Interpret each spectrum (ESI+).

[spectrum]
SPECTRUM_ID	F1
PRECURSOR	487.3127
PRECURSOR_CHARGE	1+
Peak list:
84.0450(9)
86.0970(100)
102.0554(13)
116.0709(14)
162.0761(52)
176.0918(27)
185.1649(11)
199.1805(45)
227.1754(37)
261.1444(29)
Tentative composition C23H43N4O7+. Estimated probability 0.51. Eluted at 4.8 min.
Annotated peaks: 84.0450: C4H6NO+; 86.0970: C5H12N+; 102.0554: C4H8NO2+; 116.0709: C5H10NO2+; 162.0761: C6H12NO4+; 176.0918: C7H14NO4+; 185.1649: C10H21N2O+; 199.1805: C11H23N2O+; 227.1754: C12H23N2O2+; 261.1444: C11H21N2O5+

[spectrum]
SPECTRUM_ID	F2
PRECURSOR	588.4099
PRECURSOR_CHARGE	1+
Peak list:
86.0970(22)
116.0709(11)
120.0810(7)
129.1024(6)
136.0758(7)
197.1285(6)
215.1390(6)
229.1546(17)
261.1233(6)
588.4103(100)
Tentatively O=C1CCCCCNC(=O)CCCCCNC(=O)CCCCCNC(=O)CCCCCNC(=O)CCCCCN1 (C30H55N5O5, [M+Na]+). Another ion of the same compound would help confirm this. Estimated probability 0.53. Eluted at 4.8 min.
Annotated peaks: 86.0970: C5H12N+; 116.0709: C5H10NO2+; 129.1024: C6H13N2O+; 136.0758: C8H10NO+; 197.1285: C10H17N2O2+; 215.1390: C10H19N2O3+; 229.1546: C11H21N2O3+; 261.1233: C14H17N2O3+; 588.4103: precursor

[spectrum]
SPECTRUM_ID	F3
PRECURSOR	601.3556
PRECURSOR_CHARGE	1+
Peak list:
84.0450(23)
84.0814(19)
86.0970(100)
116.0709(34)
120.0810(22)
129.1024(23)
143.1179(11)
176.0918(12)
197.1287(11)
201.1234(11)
Low-mass fragments fit 143.1179 C7H15N2O+, 129.1024 C6H13N2O+, 116.0709 C5H10NO2+, 86.0970 C5H12N+, 84.0814 C5H10N+, 84.0450 C4H6NO+. Candidate ion formulas, none certain: C27H49N6O9+ (100% of fragment height). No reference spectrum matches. Eluted at 4.9 min.

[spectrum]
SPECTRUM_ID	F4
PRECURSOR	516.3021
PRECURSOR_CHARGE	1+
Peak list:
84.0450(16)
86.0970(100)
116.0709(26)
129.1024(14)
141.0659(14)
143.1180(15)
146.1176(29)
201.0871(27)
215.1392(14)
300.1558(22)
Tentative composition C23H42N5O8+. The call may need more than this one scan. Estimated probability 0.68. Eluted at 4.9 min.
Annotated peaks: 84.0450: C4H6NO+; 86.0970: C5H12N+; 116.0709: C5H10NO2+; 129.1024: C6H13N2O+; 141.0659: C6H9N2O2+; 143.1180: C7H15N2O+; 146.1176: C7H16NO2+; 201.0871: C8H13N2O4+; 215.1392: C10H19N2O3+; 300.1558: C13H22N3O5+

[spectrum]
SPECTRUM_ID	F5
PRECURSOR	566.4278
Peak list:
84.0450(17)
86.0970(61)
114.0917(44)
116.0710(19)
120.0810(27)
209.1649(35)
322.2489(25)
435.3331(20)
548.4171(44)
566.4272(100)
C30H56N5O5+; most likely C30H55N5O5 as [M+H]+. No structure assigned. This scan alone may not settle the call. Estimated probability 0.74. Eluted at 4.9 min.
Ranked candidates for C30H55N5O5 [M+H]+: O=C1CCCCCNC(=O)CCCCCNC(=O)CCCCCNC(=O)CCCCCNC(=O)CCCCCN1: 0.41; not listed: 0.59
Annotated peaks: 84.0450: C4H6NO+; 86.0970: C5H12N+; 114.0917: C6H12NO+; 116.0710: C5H10NO2+; 209.1649: C12H21N2O+; 322.2489: C18H32N3O2+; 435.3331: C24H43N4O3+; 548.4171: C30H54N5O4+ loss of H2O; 566.4272: precursor

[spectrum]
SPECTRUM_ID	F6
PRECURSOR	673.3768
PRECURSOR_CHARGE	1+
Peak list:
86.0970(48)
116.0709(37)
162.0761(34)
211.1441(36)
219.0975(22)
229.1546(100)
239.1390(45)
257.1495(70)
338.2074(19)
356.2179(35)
C30H53N6O11+; most likely C30H52N6O11 as [M+H]+. No structure assigned. Estimated probability 0.81. Eluted at 4.9 min.
Annotated peaks: 86.0970: C5H12N+; 116.0709: C5H10NO2+; 162.0761: C6H12NO4+; 211.1441: C11H19N2O2+; 219.0975: C8H15N2O5+; 229.1546: C11H21N2O3+; 239.1390: C12H19N2O3+; 257.1495: C12H21N2O4+; 338.2074: C17H28N3O4+; 356.2179: C17H30N3O5+

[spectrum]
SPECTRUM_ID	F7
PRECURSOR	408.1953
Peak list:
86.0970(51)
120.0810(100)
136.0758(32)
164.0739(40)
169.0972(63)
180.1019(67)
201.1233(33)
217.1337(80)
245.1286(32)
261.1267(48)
Candidate ion formulas, none certain: C20H30N3O4S+ (97% of fragment height). Top candidate: [M+H]+ of C20H29N3O4S. Under C20H30N3O4S+: peaks explained: 245.1286 C14H17N2O2+, 217.1337 C13H17N2O+, 201.1233 C9H17N2O3+, 180.1019 C10H14NO2+, 169.0972 C8H13N2O2+, 164.0739 C6H14NO2S+, 136.0758 C8H10NO+, 86.0970 C5H12N+. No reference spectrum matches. Eluted at 5.0 min.

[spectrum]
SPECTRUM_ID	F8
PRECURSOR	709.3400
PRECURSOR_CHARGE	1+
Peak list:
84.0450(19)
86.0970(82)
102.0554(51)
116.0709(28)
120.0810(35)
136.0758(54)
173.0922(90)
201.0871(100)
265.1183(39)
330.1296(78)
Low-mass fragments fit 173.0922 C7H13N2O3+, 136.0758 C8H10NO+, 116.0709 C5H10NO2+, 102.0554 C4H8NO2+, 86.0970 C5H12N+, 84.0450 C4H6NO+. Formula: undetermined. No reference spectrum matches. Eluted at 5.0 min.

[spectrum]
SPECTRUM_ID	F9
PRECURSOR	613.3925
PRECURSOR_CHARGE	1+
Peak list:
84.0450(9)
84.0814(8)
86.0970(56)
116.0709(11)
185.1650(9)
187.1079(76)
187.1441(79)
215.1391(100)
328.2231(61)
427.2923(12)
[M+H]+ of C29H52N6O8; a weak lead is CCC(C)C(NC(=O)C(N)C(C)O)C(=O)NC(CC(C)C)C(=O)NC(C)C(=O)N1CCCC1C(=O)NC(C(=O)O)C(C)C or something close to it. Estimated probability 0.50. Eluted at 5.0 min.
Annotated peaks: 84.0450: C4H6NO+; 84.0814: C5H10N+; 86.0970: C5H12N+; 116.0709: C5H10NO2+; 185.1650: C10H21N2O+; 187.1079: C8H15N2O3+; 187.1441: C9H19N2O2+; 215.1391: C10H19N2O3+; 328.2231: C16H30N3O4+; 427.2923: C21H39N4O5+

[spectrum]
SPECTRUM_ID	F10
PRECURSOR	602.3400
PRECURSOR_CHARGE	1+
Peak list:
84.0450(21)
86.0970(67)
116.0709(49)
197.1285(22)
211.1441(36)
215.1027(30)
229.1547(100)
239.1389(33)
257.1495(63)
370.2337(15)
Low-mass fragments fit 116.0709 C5H10NO2+, 86.0970 C5H12N+, 84.0450 C4H6NO+. Formula: undetermined. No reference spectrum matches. Eluted at 5.1 min.

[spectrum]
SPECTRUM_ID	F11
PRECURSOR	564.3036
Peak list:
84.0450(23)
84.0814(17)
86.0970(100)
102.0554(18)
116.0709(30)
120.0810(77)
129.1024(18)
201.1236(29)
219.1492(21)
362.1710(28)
Low-mass fragments fit 129.1024 C6H13N2O+, 116.0709 C5H10NO2+, 102.0554 C4H8NO2+, 86.0970 C5H12N+, 84.0814 C5H10N+, 84.0450 C4H6NO+. Candidate ion formulas, none certain: C27H42N5O8+ (96% of fragment height). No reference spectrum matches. Eluted at 5.1 min.

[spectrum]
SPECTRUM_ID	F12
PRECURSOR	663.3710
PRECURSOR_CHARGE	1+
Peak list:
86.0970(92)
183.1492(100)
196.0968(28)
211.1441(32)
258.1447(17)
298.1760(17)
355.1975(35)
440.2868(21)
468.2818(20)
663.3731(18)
Tentative composition C32H51N6O9+. Estimated probability 0.56. Eluted at 5.1 min.
Annotated peaks: 86.0970: C5H12N+; 183.1492: C10H19N2O+; 196.0968: C10H14NO3+; 211.1441: C11H19N2O2+; 258.1447: C11H20N3O4+; 298.1760: C14H24N3O4+; 468.2818: C22H38N5O6+; 663.3731: precursor

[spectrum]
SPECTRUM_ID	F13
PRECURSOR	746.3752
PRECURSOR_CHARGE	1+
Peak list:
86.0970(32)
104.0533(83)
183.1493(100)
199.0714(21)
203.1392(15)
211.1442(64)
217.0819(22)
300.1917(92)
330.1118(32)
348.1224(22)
Low-mass fragments fit 86.0970 C5H12N+. Formula: undetermined. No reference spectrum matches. Eluted at 5.1 min.

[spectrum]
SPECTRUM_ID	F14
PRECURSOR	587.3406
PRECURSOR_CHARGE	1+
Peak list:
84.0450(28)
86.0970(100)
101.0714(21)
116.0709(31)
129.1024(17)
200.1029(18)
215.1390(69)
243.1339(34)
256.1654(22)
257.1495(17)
Low-mass fragments fit 129.1024 C6H13N2O+, 116.0709 C5H10NO2+, 101.0714 C4H9N2O+, 86.0970 C5H12N+, 84.0450 C4H6NO+. Candidate ion formulas, none certain: C26H47N6O9+ (100% of fragment height). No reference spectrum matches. Eluted at 5.1 min.

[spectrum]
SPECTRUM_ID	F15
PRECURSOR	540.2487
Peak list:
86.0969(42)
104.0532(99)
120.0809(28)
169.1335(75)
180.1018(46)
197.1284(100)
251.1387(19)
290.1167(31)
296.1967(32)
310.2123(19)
Low-mass fragments fit 169.1335 C9H17N2O+, 86.0969 C5H12N+. Candidate ion formulas, none certain: C24H38N5O7S+ (97% of fragment height). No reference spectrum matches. Eluted at 5.2 min.

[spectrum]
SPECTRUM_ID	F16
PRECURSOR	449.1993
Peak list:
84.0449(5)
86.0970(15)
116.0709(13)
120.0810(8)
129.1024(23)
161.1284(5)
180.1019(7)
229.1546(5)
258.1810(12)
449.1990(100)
Low-mass fragments fit 161.1284 C7H17N2O2+, 129.1024 C6H13N2O+, 116.0709 C5H10NO2+, 86.0970 C5H12N+, 84.0449 C4H6NO+. Candidate ion formulas, none certain: C16H29N6O9+ (97% of fragment height). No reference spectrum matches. Eluted at 5.2 min.

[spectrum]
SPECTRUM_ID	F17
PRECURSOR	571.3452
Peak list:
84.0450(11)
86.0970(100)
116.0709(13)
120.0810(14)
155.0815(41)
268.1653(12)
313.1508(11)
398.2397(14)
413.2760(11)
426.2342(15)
Low-mass fragments fit 155.0815 C7H11N2O2+, 116.0709 C5H10NO2+, 86.0970 C5H12N+, 84.0450 C4H6NO+. Candidate ion formulas, none certain: C26H47N6O8+ (100% of fragment height). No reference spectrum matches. Eluted at 5.2 min.

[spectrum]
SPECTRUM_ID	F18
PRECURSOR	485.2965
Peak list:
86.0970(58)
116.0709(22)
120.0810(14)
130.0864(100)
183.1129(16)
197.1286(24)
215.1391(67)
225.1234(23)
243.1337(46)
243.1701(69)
C23H41N4O7+; most likely C23H40N4O7 as [M+H]+. No structure assigned. Estimated probability 0.82. Eluted at 5.2 min.
Annotated peaks: 86.0970: C5H12N+; 116.0709: C5H10NO2+; 130.0864: C6H12NO2+; 183.1129: C9H15N2O2+; 197.1286: C10H17N2O2+; 215.1391: C10H19N2O3+; 225.1234: C11H17N2O3+; 243.1337: C11H19N2O4+; 243.1701: C12H23N2O3+

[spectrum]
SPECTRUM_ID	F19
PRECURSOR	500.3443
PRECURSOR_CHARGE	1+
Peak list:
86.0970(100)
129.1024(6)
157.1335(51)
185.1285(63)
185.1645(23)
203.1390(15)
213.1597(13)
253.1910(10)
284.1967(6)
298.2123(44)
C24H46N5O6+; most likely C24H45N5O6 as [M+H]+. No structure assigned. Estimated probability 0.79. Eluted at 5.2 min.
Annotated peaks: 86.0970: C5H12N+; 129.1024: C6H13N2O+; 157.1335: C8H17N2O+; 185.1285: C9H17N2O2+; 185.1645: C10H21N2O+; 203.1390: C9H19N2O3+; 213.1597: C11H21N2O2+; 253.1910: C14H25N2O2+; 284.1967: C14H26N3O3+; 298.2123: C15H28N3O3+

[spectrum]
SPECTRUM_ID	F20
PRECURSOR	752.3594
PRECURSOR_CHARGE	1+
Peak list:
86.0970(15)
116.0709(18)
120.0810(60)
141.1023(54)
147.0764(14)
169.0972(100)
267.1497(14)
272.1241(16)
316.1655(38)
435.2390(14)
Low-mass fragments fit 169.0972 C8H13N2O2+, 147.0764 C5H11N2O3+, 141.1023 C7H13N2O+, 116.0709 C5H10NO2+, 86.0970 C5H12N+. Candidate ion formulas, none certain: C36H54N3O14+ (100% of fragment height). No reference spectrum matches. Eluted at 5.2 min.

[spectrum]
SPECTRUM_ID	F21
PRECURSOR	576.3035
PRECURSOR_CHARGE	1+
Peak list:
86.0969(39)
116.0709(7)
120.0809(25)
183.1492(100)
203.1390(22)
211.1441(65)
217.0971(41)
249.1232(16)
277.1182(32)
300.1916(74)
C28H42N5O8+; most likely C28H41N5O8 as [M+H]+. No structure assigned. Likely class: Polypeptides. Estimated probability 0.82. Eluted at 5.3 min.
Annotated peaks: 86.0969: C5H12N+; 116.0709: C5H10NO2+; 183.1492: C10H19N2O+; 203.1390: C9H19N2O3+; 211.1441: C11H19N2O2+; 217.0971: C12H13N2O2+; 249.1232: C13H17N2O3+; 277.1182: C14H17N2O4+; 300.1916: C14H26N3O4+

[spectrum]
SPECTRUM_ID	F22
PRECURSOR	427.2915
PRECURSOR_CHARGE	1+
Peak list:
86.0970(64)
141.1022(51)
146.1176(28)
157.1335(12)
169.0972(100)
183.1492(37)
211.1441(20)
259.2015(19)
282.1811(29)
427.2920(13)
Tentative composition C21H39N4O5+. Another ion of the same compound would help confirm this. Estimated probability 0.87. Eluted at 5.3 min.
Annotated peaks: 86.0970: C5H12N+; 141.1022: C7H13N2O+; 146.1176: C7H16NO2+; 157.1335: C8H17N2O+; 169.0972: C8H13N2O2+; 183.1492: C10H19N2O+; 211.1441: C11H19N2O2+; 259.2015: C13H27N2O3+; 282.1811: C14H24N3O3+; 427.2920: precursor

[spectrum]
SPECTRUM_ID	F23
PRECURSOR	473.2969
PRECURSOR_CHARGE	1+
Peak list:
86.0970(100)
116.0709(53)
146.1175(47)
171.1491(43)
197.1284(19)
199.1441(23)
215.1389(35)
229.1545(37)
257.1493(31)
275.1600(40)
C22H41N4O7+; most likely C22H40N4O7 as [M+H]+. No structure assigned. This scan alone may not settle the call. Estimated probability 0.92. Eluted at 5.3 min.
Annotated peaks: 86.0970: C5H12N+; 116.0709: C5H10NO2+; 146.1175: C7H16NO2+; 171.1491: C9H19N2O+; 197.1284: C10H17N2O2+; 199.1441: C10H19N2O2+; 215.1389: C10H19N2O3+; 229.1545: C11H21N2O3+; 257.1493: C12H21N2O4+; 275.1600: C12H23N2O5+

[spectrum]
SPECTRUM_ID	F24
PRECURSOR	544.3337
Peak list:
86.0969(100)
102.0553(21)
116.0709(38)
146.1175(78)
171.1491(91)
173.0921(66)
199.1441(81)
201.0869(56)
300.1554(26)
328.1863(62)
C25H46N5O8+; most likely C25H45N5O8 as [M+H]+. No structure assigned. This scan alone may not settle the call. Estimated probability 0.72. Eluted at 5.3 min.
Annotated peaks: 86.0969: C5H12N+; 102.0553: C4H8NO2+; 116.0709: C5H10NO2+; 146.1175: C7H16NO2+; 171.1491: C9H19N2O+; 173.0921: C7H13N2O3+; 199.1441: C10H19N2O2+; 201.0869: C8H13N2O4+; 300.1554: C13H22N3O5+; 328.1863: C15H26N3O5+

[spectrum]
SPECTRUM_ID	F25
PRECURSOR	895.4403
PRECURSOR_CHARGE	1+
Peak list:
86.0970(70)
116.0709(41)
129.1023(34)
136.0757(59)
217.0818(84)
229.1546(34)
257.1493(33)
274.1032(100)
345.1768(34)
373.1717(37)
Low-mass fragments fit 136.0757 C8H10NO+, 129.1023 C6H13N2O+, 116.0709 C5H10NO2+, 86.0970 C5H12N+. Formula: undetermined. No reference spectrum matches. Eluted at 5.3 min.

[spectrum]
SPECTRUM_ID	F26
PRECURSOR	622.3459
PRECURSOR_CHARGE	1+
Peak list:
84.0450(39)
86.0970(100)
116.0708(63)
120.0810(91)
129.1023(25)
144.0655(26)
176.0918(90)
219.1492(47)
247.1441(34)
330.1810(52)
Low-mass fragments fit 144.0655 C6H10NO3+, 129.1023 C6H13N2O+, 116.0708 C5H10NO2+, 86.0970 C5H12N+, 84.0450 C4H6NO+. Formula: undetermined. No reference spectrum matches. Eluted at 5.3 min.

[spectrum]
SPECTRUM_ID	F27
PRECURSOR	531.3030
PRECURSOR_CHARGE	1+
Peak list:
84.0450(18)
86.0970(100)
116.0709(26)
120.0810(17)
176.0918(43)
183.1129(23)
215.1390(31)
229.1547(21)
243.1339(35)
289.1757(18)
Tentative composition C24H43N4O9+. Estimated probability 0.71. Eluted at 5.3 min.
Annotated peaks: 84.0450: C4H6NO+; 86.0970: C5H12N+; 116.0709: C5H10NO2+; 176.0918: C7H14NO4+; 183.1129: C9H15N2O2+; 215.1390: C10H19N2O3+; 229.1547: C11H21N2O3+; 243.1339: C11H19N2O4+; 289.1757: C13H25N2O5+

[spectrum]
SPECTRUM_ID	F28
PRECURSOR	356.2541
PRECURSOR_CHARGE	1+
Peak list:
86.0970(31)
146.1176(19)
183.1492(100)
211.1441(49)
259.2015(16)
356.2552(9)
Tentative composition C18H34N3O4+. This scan alone may not settle the call. Estimated probability 0.73. Eluted at 5.3 min.
Annotated peaks: 86.0970: C5H12N+; 146.1176: C7H16NO2+; 183.1492: C10H19N2O+; 211.1441: C11H19N2O2+; 259.2015: C13H27N2O3+ loss of C5H7NO; 356.2552: precursor

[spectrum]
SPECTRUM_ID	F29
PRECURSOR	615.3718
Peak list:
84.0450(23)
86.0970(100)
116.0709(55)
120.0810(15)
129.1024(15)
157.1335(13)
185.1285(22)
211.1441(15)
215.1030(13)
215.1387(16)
Low-mass fragments fit 157.1335 C8H17N2O+, 129.1024 C6H13N2O+, 116.0709 C5H10NO2+, 86.0970 C5H12N+, 84.0450 C4H6NO+. Candidate ion formulas, none certain: C28H51N6O9+ (100% of fragment height). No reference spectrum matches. Eluted at 5.3 min.

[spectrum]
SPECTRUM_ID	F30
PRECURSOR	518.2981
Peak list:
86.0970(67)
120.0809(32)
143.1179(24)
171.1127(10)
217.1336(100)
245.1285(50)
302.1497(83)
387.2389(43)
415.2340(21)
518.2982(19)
Low-mass fragments fit 171.1127 C8H15N2O2+, 143.1179 C7H15N2O+, 86.0970 C5H12N+. Formula: undetermined. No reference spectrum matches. Eluted at 5.3 min.

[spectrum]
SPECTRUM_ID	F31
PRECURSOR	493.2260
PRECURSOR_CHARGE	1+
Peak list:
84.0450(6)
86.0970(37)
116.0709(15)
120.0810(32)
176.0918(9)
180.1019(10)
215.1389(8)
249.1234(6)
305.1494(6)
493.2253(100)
Low-mass fragments fit 116.0709 C5H10NO2+, 86.0970 C5H12N+, 84.0450 C4H6NO+. Formula: undetermined. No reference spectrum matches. Eluted at 5.4 min.

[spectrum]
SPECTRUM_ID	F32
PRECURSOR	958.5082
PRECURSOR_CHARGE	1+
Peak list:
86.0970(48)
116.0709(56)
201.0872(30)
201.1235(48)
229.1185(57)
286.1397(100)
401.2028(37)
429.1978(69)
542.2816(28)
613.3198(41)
Low-mass fragments fit 116.0709 C5H10NO2+, 86.0970 C5H12N+. Formula: undetermined. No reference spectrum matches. Eluted at 5.4 min.

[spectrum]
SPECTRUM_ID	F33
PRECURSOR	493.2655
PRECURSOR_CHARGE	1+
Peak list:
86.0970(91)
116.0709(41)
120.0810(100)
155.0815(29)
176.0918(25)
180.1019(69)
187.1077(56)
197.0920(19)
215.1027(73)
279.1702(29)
Tentative composition C24H37N4O7+. Estimated probability 0.51. Eluted at 5.4 min.
Annotated peaks: 86.0970: C5H12N+; 116.0709: C5H10NO2+; 155.0815: C7H11N2O2+; 176.0918: C7H14NO4+; 180.1019: C10H14NO2+; 187.1077: C8H15N2O3+; 197.0920: C9H13N2O3+; 215.1027: C9H15N2O4+; 279.1702: C15H23N2O3+

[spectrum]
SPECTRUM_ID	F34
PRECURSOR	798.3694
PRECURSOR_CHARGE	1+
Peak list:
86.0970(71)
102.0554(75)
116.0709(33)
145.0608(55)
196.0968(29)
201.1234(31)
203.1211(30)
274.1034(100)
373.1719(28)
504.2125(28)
Low-mass fragments fit 145.0608 C5H9N2O3+, 116.0709 C5H10NO2+, 102.0554 C4H8NO2+, 86.0970 C5H12N+. Formula: undetermined. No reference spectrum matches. Eluted at 5.4 min.

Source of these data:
Source given for the study: Lingulodinium
Instrument: Q Exactive
Study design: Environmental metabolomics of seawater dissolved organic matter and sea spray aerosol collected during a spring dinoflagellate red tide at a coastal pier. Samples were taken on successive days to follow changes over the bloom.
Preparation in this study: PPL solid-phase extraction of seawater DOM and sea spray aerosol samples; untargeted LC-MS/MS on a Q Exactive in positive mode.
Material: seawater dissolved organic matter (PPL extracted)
Setting: coastal pier, red tide bloom
Method: positive mode
Data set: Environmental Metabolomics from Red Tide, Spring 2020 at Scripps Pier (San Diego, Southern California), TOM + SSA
